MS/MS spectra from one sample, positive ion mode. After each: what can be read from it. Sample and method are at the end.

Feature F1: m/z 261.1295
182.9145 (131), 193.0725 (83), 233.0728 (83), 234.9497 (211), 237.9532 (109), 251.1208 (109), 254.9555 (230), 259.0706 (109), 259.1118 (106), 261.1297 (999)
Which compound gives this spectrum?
Ion formula probably C10H22NaO6+. Another ion of the same compound would help confirm this. Much of the strong signal is not assigned to this ion. RT 1.6 min.

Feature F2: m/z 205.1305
81.0682 (53), 98.9786 (90), 128.9453 (74), 167.0265 (64), 178.1207 (500, C9H17NNaO+ (loss of HCN)), 181.9487 (154), 205.1301 (999, C10H18N2NaO+ precursor)
What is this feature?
Likely formula C10H18N2O ([M+Na]+, ion C10H18N2NaO+). Another ion of the same compound would help confirm this. RT 1.7 min.

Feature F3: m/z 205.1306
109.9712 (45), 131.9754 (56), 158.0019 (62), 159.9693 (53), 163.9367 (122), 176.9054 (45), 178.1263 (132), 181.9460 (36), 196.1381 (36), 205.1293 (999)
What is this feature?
Ion formula C10H18N2NaO+; adduct and structure open. Another ion of the same compound would help confirm this. RT 1.7 min.

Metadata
Source: Homo sapiens
Instrument: maXis
Study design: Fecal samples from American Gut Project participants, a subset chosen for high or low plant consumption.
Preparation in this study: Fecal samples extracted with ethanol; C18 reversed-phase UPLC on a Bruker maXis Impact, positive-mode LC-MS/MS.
Sample metadata: method: C18 RP-UPLC, Bruker maXis Impact, positive mode; extract: ethanol; material: feces
Data set: AGP high/low plant consumption subset
